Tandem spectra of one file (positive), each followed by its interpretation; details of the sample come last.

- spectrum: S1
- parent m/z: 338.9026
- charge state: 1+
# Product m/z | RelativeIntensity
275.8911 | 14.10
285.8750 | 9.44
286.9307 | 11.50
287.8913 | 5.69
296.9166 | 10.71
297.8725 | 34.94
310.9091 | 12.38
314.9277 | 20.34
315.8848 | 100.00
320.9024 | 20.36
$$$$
Reads as inorganic or metal-containing ion. Confidence 0.80. RT 13 s.

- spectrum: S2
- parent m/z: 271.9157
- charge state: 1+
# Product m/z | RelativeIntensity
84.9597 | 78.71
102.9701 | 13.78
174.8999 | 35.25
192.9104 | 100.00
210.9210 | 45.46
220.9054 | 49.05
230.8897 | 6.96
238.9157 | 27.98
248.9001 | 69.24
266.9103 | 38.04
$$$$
Reads as inorganic or metal-containing ion. Confidence 0.80. RT 8 s.

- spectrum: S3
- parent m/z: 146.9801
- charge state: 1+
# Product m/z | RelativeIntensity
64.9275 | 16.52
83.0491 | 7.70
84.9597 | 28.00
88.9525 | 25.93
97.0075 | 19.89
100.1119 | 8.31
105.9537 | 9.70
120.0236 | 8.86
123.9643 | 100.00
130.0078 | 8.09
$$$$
Reads as inorganic or metal-containing ion. This scan alone may not settle the call. Confidence 0.78. RT 13 s.

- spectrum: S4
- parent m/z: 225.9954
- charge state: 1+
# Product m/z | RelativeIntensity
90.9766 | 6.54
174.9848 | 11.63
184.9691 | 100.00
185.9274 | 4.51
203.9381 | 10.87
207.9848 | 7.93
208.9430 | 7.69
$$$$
Reads as inorganic or metal-containing ion. Confidence 0.80. RT 10 s.

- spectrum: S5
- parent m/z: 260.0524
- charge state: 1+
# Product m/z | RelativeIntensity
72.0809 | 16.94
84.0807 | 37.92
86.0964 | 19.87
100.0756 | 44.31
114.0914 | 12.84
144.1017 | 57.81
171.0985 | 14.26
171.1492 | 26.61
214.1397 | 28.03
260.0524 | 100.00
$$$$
Reads as inorganic or metal-containing ion. This scan alone may not settle the call. Confidence 0.78. RT 16 s.

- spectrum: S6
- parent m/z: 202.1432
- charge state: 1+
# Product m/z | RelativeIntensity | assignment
56.9652 | 5.57 | 
84.9597 | 14.67 | 
86.0965 | 7.71 | C5H12N+
112.1119 | 12.40 | C7H14N+
129.1385 | 14.47 | 
156.1745 | 16.89 | 
184.1331 | 100.00 | C10H18NO2+
184.9688 | 17.21 | 
185.1364 | 5.87 | 
202.1437 | 14.99 | precursor
$$$$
Best ion formula, uncertain: C10H20NO3+. Confidence 0.88. RT 12 s.

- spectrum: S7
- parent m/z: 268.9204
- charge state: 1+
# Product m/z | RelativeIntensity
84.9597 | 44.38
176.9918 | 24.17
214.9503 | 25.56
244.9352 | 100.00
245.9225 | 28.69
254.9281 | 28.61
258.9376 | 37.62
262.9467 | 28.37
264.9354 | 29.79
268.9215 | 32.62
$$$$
Reads as inorganic or metal-containing ion. This scan alone may not settle the call. Confidence 0.78. RT 14 s.

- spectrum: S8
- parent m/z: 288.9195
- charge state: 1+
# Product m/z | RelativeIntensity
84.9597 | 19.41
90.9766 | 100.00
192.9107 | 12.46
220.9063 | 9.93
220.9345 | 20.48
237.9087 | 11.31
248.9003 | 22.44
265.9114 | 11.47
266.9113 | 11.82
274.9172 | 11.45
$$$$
Reads as inorganic or metal-containing ion. Confidence 0.80. RT 10 s.

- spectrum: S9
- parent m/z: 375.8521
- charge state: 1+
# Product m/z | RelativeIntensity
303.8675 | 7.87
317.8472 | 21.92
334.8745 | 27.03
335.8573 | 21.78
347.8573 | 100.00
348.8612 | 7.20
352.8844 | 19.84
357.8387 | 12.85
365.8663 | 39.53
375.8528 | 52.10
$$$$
Reads as inorganic or metal-containing ion. Confidence 0.80. RT 10 s.

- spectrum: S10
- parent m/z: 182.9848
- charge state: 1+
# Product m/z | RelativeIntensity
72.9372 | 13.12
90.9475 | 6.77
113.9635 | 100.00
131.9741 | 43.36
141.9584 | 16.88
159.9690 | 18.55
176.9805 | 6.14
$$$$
Reads as inorganic or metal-containing ion. Confidence 0.80. RT 5 s.

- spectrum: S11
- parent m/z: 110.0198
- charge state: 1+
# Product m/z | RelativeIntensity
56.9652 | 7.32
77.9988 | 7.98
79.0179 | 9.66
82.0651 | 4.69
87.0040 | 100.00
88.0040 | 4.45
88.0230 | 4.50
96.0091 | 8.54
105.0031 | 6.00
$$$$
Likely magnesium adduct ion: MgC2H4N3O+. This scan alone may not settle the call. Confidence 0.89. RT 6 s.

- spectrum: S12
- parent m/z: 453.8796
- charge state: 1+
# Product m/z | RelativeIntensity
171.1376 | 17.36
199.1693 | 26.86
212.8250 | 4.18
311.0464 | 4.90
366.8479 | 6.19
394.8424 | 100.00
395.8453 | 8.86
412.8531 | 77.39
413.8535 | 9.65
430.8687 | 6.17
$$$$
Reads as inorganic or metal-containing ion. Confidence 0.80. RT 12 s.

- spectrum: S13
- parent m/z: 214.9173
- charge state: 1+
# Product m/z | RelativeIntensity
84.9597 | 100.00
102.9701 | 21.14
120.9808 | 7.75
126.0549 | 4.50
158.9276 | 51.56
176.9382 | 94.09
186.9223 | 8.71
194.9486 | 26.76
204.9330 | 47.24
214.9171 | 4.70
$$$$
Reads as inorganic or metal-containing ion. Confidence 0.80. RT 8 s.

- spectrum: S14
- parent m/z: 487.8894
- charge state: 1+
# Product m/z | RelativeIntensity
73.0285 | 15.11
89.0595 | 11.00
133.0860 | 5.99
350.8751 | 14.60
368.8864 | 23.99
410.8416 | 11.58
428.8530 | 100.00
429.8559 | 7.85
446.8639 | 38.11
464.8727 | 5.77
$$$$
Reads as inorganic or metal-containing ion. Confidence 0.80. RT 9 s.

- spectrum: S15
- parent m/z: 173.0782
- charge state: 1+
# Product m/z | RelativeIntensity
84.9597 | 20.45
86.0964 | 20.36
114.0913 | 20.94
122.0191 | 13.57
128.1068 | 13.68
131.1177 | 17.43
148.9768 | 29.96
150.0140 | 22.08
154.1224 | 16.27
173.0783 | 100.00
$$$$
No annotation. RT 7 s.

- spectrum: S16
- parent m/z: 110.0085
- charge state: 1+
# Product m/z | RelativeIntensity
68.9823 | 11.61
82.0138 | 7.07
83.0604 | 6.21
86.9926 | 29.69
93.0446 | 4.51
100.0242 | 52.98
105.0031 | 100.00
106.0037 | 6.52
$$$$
Likely magnesium adduct ion: MgC3H4NO2+. Confidence 0.96. RT 15 s.

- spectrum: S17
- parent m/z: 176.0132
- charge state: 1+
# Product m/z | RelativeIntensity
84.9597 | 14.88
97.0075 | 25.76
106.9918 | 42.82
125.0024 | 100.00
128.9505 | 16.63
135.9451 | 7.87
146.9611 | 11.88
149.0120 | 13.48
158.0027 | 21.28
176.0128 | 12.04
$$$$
Likely calcium adduct ion: CaC6H6N3O+. Confidence 0.83. RT 9 s.

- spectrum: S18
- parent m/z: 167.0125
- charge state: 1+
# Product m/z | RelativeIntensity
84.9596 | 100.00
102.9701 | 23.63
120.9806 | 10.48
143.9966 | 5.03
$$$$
Reads as inorganic or metal-containing ion. Confidence 0.80. RT 5 s.

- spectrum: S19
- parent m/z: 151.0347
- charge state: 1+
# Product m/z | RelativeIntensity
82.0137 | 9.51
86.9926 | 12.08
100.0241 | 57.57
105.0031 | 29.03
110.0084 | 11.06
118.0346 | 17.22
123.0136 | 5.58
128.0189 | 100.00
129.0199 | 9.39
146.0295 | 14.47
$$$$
Likely magnesium adduct ion: MgC5H7N2O2+. Confidence 0.79. RT 14 s.

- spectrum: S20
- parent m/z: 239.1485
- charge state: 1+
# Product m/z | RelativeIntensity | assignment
84.9596 | 27.15 | 
89.0596 | 100.00 | C4H9O2+ from *CCOCCO
133.0858 | 36.08 | 
215.9196 | 7.42 | 
216.9501 | 10.32 | 
216.9789 | 5.27 | 
220.9253 | 6.88 | 
234.9615 | 13.21 | 
239.1474 | 5.29 | precursor
$$$$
[M+H]+ of C10H22O6, probably pentaethylene glycol, OCCOCCOCCOCCOCCO. Class: Organooxygen compounds. Confidence 0.86. RT 8 s.
Structure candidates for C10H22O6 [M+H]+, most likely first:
  pentaethylene glycol, OCCOCCOCCOCCOCCO, p=86%
  something else, p=14%

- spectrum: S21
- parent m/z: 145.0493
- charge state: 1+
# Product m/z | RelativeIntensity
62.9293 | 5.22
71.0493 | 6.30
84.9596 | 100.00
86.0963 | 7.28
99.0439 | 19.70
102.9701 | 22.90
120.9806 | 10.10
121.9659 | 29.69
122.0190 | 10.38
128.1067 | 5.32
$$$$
Best ion formula, uncertain: C6H9O4+. Much of the strong signal is not assigned to this ion. RT 8 s.

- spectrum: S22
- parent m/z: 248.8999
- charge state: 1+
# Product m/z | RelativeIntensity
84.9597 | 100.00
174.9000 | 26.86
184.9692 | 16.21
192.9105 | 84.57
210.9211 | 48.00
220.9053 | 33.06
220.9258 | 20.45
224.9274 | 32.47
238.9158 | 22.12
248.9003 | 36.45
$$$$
Reads as inorganic or metal-containing ion. Confidence 0.80. RT 7 s.

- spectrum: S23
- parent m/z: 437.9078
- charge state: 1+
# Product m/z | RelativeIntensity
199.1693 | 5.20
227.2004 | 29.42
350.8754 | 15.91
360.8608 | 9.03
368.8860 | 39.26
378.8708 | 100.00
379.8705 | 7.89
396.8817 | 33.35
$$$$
Reads as inorganic or metal-containing ion. Confidence 0.80. RT 10 s.

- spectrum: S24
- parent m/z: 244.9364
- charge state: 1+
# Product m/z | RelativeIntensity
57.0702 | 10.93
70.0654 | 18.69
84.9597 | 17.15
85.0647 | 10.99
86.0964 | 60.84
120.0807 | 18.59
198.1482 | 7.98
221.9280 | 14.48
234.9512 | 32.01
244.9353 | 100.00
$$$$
Reads as inorganic or metal-containing ion. This scan alone may not settle the call. Confidence 0.76. RT 13 s.

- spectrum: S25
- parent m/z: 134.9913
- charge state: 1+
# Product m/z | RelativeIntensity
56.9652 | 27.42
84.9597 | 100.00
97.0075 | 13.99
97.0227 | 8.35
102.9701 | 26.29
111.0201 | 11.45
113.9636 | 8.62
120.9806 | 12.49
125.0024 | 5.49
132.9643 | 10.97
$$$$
Reads as inorganic or metal-containing ion. This scan alone may not settle the call. Confidence 0.78. RT 14 s.

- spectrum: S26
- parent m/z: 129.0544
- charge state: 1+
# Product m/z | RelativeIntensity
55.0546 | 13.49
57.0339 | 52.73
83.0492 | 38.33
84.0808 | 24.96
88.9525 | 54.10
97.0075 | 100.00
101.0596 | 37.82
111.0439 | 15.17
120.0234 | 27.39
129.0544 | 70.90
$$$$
Precursor loses H2O to 111.0439, CO to 101.0596, CH2O2 to 83.0492, C2H2O3 to 55.0546. Low-mass fragments fit 111.0439 C6H7O2+, 101.0596 C5H9O2+, 83.0492 C5H7O+, 57.0339 C3H5O+, 55.0546 C4H7+. RT 5 s.

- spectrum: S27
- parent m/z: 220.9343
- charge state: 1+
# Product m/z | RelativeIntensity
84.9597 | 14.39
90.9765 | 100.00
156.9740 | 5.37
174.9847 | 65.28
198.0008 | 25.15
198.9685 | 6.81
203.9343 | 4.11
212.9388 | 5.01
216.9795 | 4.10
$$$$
Reads as inorganic or metal-containing ion. Confidence 0.80. RT 12 s.

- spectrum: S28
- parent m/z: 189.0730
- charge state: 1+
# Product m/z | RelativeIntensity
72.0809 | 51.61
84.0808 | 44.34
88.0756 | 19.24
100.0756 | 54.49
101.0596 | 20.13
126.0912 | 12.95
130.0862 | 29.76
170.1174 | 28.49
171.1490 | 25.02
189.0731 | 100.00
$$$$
Low-mass fragments fit 84.0808 C5H10N+. Commonly read as 84.0808 (lysine or pipecolate immonium), though other structures fit. RT 16 s.

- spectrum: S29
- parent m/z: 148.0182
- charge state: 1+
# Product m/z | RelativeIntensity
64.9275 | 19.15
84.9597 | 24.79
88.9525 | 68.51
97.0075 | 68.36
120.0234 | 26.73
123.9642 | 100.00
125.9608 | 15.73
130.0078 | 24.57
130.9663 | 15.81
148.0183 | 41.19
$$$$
Precursor loses H2O to 130.0078, CO to 120.0234. RT 11 s.

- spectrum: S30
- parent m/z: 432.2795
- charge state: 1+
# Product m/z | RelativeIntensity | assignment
84.0808 | 28.61 | 
89.0597 | 100.00 | C4H9O2+
90.0549 | 52.49 | 
126.0216 | 23.33 | 
130.0864 | 28.39 | 
133.0858 | 70.31 | 
147.1122 | 29.35 | 
177.1113 | 21.34 | C8H17O4+
214.0285 | 33.03 | 
265.9727 | 32.57 | 
$$$$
Best ion formula, uncertain: C18H42NO10+. Confidence 0.82. RT 14 s.

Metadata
Source: Homo sapiens
Mass spectrometer: Q Exactive
Study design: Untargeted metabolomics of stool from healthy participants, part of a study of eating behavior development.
Extract: ethanol-water (9:1)
Clinical group: healthy
Method: C18 RP-UHPLC, Q Exactive, positive mode
Material: stool
Dataset: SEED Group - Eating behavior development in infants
Tags: Metabolomics
